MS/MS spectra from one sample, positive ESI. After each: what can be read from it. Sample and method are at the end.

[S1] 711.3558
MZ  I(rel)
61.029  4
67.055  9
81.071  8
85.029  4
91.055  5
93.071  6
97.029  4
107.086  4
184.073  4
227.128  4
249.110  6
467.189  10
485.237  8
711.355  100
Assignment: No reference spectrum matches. No confident formula. Small ions: 107.086 C8H11+, 97.029 C5H5O2+, 91.055 C7H7+. Often a marker: 91.055 (benzyl or tropylium); isomers are possible. CE 27.5.

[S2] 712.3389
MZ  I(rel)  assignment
61.029  7  C2H5O2+
69.034  14  C4H5O+
81.034  6  C5H5O+
85.029  93  C4H5O2+
97.029  24  C5H5O2+
109.029  8  C6H5O2+
127.039  24  C6H7O3+
139.075  30  C8H11O2+
145.050  45  C6H9O4+
163.060  22  C6H11O5+
209.154  100  C13H21O2+
275.165  5  C17H23O3+
325.113  6  C12H21O10+
335.185  8  C19H27O5+
Assignment: Likely formula C31H50O17 ([M+NH4]+, ion C31H54NO17+). Estimated probability 0.84. CE 27.5.
Possible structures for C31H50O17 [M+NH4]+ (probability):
  CCCCCCCOc1ccc(OC2OC(CO)C(OC3OC(CO)C(OC4OC(CO)C(O)C(O)C4O)C(O)C3O)C(O)C2O)cc1 0.29
  other 0.71

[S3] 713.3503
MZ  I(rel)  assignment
61.029  1
81.071  1
441.195  1
469.187  1  C26H29O8+
500.205  1
557.237  1
612.291  3
641.185  1
641.293  13  C33H46NaO11+ (C4H8O lost)
642.299  1
713.350  100  C37H54NaO12+ precursor
Assignment: Tentative composition C37H54NaO12+. Estimated probability 0.57. CE 27.5.

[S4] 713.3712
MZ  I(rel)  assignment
61.029  4  C2H5O2+
67.055  4  C5H7+
71.050  3  C4H7O+
73.029  3  C3H5O2+
81.034  3  C5H5O+
81.071  5  C6H9+
85.029  5  C4H5O2+
91.039  3  C3H7O3+
91.055  3  C7H7+
97.029  4  C5H5O2+
469.204  7  C21H34NaO10+
485.236  8  C22H38NaO10+
641.314  4  C30H50NaO13+ (C4H8O lost)
713.372  100  C34H58NaO14+ precursor
Assignment: Likely formula C34H58O14 ([M+Na]+, ion C34H58NaO14+). Estimated probability 0.75. CE 27.5.

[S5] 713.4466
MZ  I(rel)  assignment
83.011  1  C2H4NaO2+
111.042  3  C4H8NaO2+
127.037  2  C4H8NaO3+
155.068  2  C6H12NaO3+
171.063  2  C6H12NaO4+
199.094  3  C8H16NaO4+
215.089  1  C8H16NaO5+
243.121  2  C10H20NaO5+
271.151  1  C12H24NaO5+
287.147  2  C12H24NaO6+
375.199  2  C16H32NaO8+
463.250  1  C20H40NaO10+
479.245  1  C20H40NaO11+
713.444  100  C36H66NaO12+ precursor
Assignment: Tentatively Octoxynol-11, CC(C)(C)CC(C)(C)c1ccc(OCCOCCOCCOCCOCCOCCOCCOCCOCCOCCOCCO)cc1 (C36H66O12, [M+Na]+). Likely class: Benzene and substituted derivatives. Estimated probability 0.51. CE 27.5.
Possible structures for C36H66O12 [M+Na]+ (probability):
  Octoxynol-11, CC(C)(C)CC(C)(C)c1ccc(OCCOCCOCCOCCOCCOCCOCCOCCOCCOCCOCCO)cc1 0.51
  other 0.49

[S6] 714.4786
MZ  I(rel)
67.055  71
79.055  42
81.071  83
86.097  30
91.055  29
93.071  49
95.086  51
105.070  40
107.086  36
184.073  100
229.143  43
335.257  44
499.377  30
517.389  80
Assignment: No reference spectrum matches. No confident formula. Small ions: 107.086 C8H11+, 105.070 C8H9+, 95.086 C7H11+, 91.055 C7H7+. Often a marker: 91.055 (benzyl or tropylium); isomers are possible. CE 27.5.

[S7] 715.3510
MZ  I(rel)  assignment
61.029  3  C2H5O2+
69.034  2  C4H5O+
73.029  2  C3H5O2+
81.034  4  C5H5O+
85.029  5  C4H5O2+
91.040  3  C3H7O3+
91.055  2  C7H7+
97.029  4  C5H5O2+
121.102  2  C9H13+
167.071  3  C9H11O3+
443.190  5  C19H32NaO10+
469.205  10  C21H34NaO10+
487.216  5  C21H36NaO11+
715.351  100  C33H56NaO15+ precursor
Assignment: Tentative composition C33H56NaO15+. Estimated probability 0.59. CE 27.5.

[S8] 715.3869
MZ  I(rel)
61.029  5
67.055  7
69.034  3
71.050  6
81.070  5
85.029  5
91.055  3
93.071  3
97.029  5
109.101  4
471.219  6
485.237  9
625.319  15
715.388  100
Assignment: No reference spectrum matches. No confident formula. Small ions: 109.101 C8H13+, 97.029 C5H5O2+, 91.055 C7H7+, 81.070 C6H9+. Often a marker: 91.055 (benzyl or tropylium); isomers are possible. CE 27.5.

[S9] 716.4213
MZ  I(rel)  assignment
67.055  100  C5H7+
81.071  43  C6H9+
91.055  35  C7H7+
93.070  20  C7H9+
105.070  27  C8H9+
107.086  25  C8H11+
109.102  88  C8H13+
133.101  46  C10H13+
151.112  23  C10H15O+
229.143  59  C12H21O4+
253.143  94  C14H21O4+
365.232  23  C21H33O5+
425.254  36  C23H37O7+
519.332  71  C30H47O7+
Assignment: Tentative composition C36H62NO13+. Estimated probability 0.63. CE 27.5.

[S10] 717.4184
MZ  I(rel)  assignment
61.029  6  C2H5O2+
67.055  7  C5H7+
73.029  4  C3H5O2+
79.055  5  C6H7+
81.071  5  C6H9+
85.029  6  C4H5O2+
91.040  4  C3H7O3+
93.071  5  C7H9+
95.086  4  C7H11+
97.029  5  C5H5O2+
135.117  5  C10H15+
439.195  7  C20H32NaO9+
519.293  7  C27H44NaO8+
717.418  100  C38H62NaO11+ precursor
Assignment: Likely formula C38H62O11 ([M+Na]+, ion C38H62NaO11+). Estimated probability 0.75. CE 27.5.

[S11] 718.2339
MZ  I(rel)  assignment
91.055  14  C7H7+
117.034  28  C8H5O+
119.049  19  C8H7O+
133.029  28  C8H5O2+
137.060  23  C8H9O2+
145.029  65  C9H5O2+
147.044  15  C9H7O2+
149.060  25  C9H9O2+
175.039  23  C10H7O3+
177.055  100  C10H9O3+
179.070  15  C10H11O3+
201.055  59  C12H9O3+
325.107  49  C19H17O5+
355.117  39  C20H19O6+
Assignment: Likely formula C34H36O16 ([M+NH4]+, ion C34H40NO16+). Estimated probability 0.83. CE 27.5.

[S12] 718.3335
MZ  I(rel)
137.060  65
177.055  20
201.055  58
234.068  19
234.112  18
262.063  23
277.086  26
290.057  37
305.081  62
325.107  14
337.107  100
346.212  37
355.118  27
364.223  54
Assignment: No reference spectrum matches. Tentative formulas, best first: C39H48N3O10+ 0.13. Small ions: 137.060 C8H9O2+. CE 27.5.

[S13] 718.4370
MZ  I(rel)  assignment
67.055  100  C5H7+
79.055  21  C6H7+
81.071  42  C6H9+
91.055  25  C7H7+
93.071  25  C7H9+
95.086  17  C7H11+
107.086  18  C8H11+
109.102  74  C8H13+
173.118  19  C9H17O3+
229.143  66  C12H21O4+
349.238  17  C21H33O4+
409.258  21  C23H37O6+
423.274  59  C24H39O6+
503.337  32
Assignment: Likely formula C36H60O13 ([M+NH4]+, ion C36H64NO13+). Estimated probability 0.77. CE 27.5.

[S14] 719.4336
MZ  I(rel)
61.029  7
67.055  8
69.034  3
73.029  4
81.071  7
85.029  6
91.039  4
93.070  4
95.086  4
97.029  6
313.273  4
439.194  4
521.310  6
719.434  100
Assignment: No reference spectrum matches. No confident formula. Small ions: 97.029 C5H5O2+, 95.086 C7H11+, 93.070 C7H9+, 91.039 C3H7O3+, 85.029 C4H5O2+. CE 27.5.

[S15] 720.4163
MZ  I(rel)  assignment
67.055  18  C5H7+
79.055  26  C6H7+
81.034  33  C5H5O+
81.071  15  C6H9+
91.055  21  C7H7+
93.070  21  C7H9+
95.050  15  C6H7O+
95.086  8  C7H11+
105.070  15  C8H9+
119.086  10  C9H11+
147.117  13  C11H15+
267.159  30  C15H23O4+
281.175  38  C16H25O4+
473.290  100
Assignment: Tentative composition C35H62NO14+. Estimated probability 0.81. CE 27.5.

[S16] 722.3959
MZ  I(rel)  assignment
79.055  14  C6H7+
81.034  43  C5H5O+
81.071  13  C6H9+
93.070  20  C7H9+
95.050  14  C6H7O+
95.086  20  C7H11+
107.086  17  C8H11+
135.117  27  C10H15+
145.101  17  C11H13+
163.112  40  C11H15O+
227.128  43  C12H19O4+
267.159  95  C15H23O4+
283.154  58  C15H23O5+
475.269  100
Assignment: Tentative composition C34H60NO15+. Estimated probability 0.63. CE 27.5.

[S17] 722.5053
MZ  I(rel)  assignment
57.071  33  C4H9+
71.086  41  C5H11+
87.045  25  C4H7O2+
89.060  100  C4H9O2+
121.065  20  C8H9O+
131.070  11  C6H11O3+
133.086  66  C6H13O3+
147.080  13  C10H11O+
177.112  30  C8H17O4+
184.073  19  C9H12O4+•
247.206  19  C17H27O+
291.232  25  C19H31O2+
705.477  15  C37H69O12+ (NH3 lost)
722.513  15  C37H72NO12+ precursor
Assignment: Tentatively CCCCCCCCCc1ccc(OCCOCCOCCOCCOCCOCCOCCOCCOCCOCCOCCO)cc1 or a related isomer (C37H68O12, [M+NH4]+). Likely class: Phenol ethers. Estimated probability 0.52. CE 27.5.
Possible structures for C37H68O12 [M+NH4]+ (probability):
  CCCCCCCCCc1ccc(OCCOCCOCCOCCOCCOCCOCCOCCOCCOCCOCCO)cc1 0.37
  CCCCCCC(C)(C)c1ccc(OCCOCCOCCOCCOCCOCCOCCOCCOCCOCCOCCO)cc1 0.11
  CCC(C)CCC(CC)c1ccc(OCCOCCOCCOCCOCCOCCOCCOCCOCCOCCOCCO)cc1 0.06
  other 0.46

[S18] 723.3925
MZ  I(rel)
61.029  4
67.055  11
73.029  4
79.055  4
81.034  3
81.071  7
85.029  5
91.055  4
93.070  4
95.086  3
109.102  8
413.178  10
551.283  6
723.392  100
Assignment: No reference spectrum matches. No confident formula. Small ions: 109.102 C8H13+, 95.086 C7H11+, 93.070 C7H9+, 91.055 C7H7+. Often a marker: 91.055 (benzyl or tropylium); isomers are possible. CE 27.5.

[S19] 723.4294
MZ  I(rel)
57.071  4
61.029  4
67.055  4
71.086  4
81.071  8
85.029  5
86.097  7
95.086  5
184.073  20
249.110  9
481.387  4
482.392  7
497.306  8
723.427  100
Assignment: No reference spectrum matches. No confident formula. Small ions: 86.097 C5H12N+. CE 27.5.

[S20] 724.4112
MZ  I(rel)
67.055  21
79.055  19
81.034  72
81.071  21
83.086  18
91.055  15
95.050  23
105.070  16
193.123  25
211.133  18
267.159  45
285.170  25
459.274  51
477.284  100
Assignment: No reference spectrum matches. No confident formula. Small ions: 105.070 C8H9+, 95.050 C6H7O+, 91.055 C7H7+. Often a marker: 91.055 (benzyl or tropylium); isomers are possible. CE 27.5.

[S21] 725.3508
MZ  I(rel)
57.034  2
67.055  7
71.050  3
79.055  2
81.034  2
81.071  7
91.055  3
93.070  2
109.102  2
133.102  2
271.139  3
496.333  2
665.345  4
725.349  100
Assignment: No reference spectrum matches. No confident formula. Small ions: 133.102 C10H13+, 109.102 C8H13+, 93.070 C7H9+, 91.055 C7H7+. Often a marker: 91.055 (benzyl or tropylium); isomers are possible. CE 27.5.

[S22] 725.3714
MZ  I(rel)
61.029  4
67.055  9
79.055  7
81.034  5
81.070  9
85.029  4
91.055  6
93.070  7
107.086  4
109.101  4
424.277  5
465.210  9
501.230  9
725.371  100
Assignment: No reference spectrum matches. No confident formula. Small ions: 109.101 C8H13+, 107.086 C8H11+, 93.070 C7H9+, 91.055 C7H7+, 85.029 C4H5O2+, 81.070 C6H9+. Often a marker: 91.055 (benzyl or tropylium); isomers are possible. CE 27.5.

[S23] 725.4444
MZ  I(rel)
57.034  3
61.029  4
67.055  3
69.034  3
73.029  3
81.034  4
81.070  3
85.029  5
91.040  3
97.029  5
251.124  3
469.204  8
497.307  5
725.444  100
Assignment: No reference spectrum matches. No confident formula. Small ions: 97.029 C5H5O2+, 81.070 C6H9+. CE 27.5.

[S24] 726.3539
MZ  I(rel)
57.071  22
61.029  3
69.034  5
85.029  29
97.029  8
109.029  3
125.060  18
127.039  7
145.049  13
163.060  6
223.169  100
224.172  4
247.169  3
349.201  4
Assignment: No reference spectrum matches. No confident formula. Small ions: 163.060 C6H11O5+, 145.049 C6H9O4+, 127.039 C6H7O3+, 125.060 C7H9O2+, 97.029 C5H5O2+, 85.029 C4H5O2+. CE 27.5.

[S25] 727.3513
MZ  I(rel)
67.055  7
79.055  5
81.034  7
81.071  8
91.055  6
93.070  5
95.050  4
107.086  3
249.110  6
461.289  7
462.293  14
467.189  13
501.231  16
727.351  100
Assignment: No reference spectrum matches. No confident formula. Small ions: 107.086 C8H11+, 95.050 C6H7O+, 93.070 C7H9+, 91.055 C7H7+. Often a marker: 91.055 (benzyl or tropylium); isomers are possible. CE 27.5.

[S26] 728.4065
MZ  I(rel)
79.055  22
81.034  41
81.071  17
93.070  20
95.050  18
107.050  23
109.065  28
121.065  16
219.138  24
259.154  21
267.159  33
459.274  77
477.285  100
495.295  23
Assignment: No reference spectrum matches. No confident formula. Small ions: 121.065 C8H9O+, 109.065 C7H9O+, 107.050 C7H7O+, 95.050 C6H7O+, 93.070 C7H9+. CE 27.5.

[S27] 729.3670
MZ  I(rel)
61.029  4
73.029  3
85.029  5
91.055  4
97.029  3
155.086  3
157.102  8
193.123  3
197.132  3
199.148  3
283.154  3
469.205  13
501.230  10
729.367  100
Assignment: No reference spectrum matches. No confident formula. Small ions: 157.102 C12H13+, 155.086 C12H11+, 91.055 C7H7+. Often a marker: 91.055 (benzyl or tropylium); isomers are possible. CE 27.5.

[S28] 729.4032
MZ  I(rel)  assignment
61.029  5  C2H5O2+
67.055  5  C5H7+
69.034  3  C4H5O+
71.050  7  C4H7O+
73.029  4  C3H5O2+
85.029  5  C4H5O2+
91.040  3  C3H7O3+
91.055  4  C7H7+
97.029  4  C5H5O2+
133.101  3  C10H13+
243.084  3  C9H16NaO6+
267.158  3  C13H24NaO4+
485.236  17  C22H38NaO10+
729.403  100  C35H62NaO14+ precursor
Assignment: Likely formula C35H62O14 ([M+Na]+, ion C35H62NaO14+). Estimated probability 0.81. CE 27.5.

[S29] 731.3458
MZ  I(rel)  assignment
61.029  6  C2H5O2+
67.055  9  C5H7+
73.029  5  C3H5O2+
81.034  5  C5H5O+
81.071  5  C6H9+
85.029  7  C4H5O2+
91.055  5  C7H7+
97.029  6  C5H5O2+
109.102  7  C8H13+
413.179  12  C18H30NaO9+
469.205  12  C21H34NaO10+
641.314  100  C30H50NaO13+ (C3H6O3 lost)
642.317  8
659.325  4  C30H52NaO14+ (C3H4O2 lost)
Assignment: Tentative composition C33H56NaO16+. Estimated probability 0.63. CE 27.5.

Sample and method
Species named by the depositors: Ardisia japonica
Instrument: Q Exactive
Study: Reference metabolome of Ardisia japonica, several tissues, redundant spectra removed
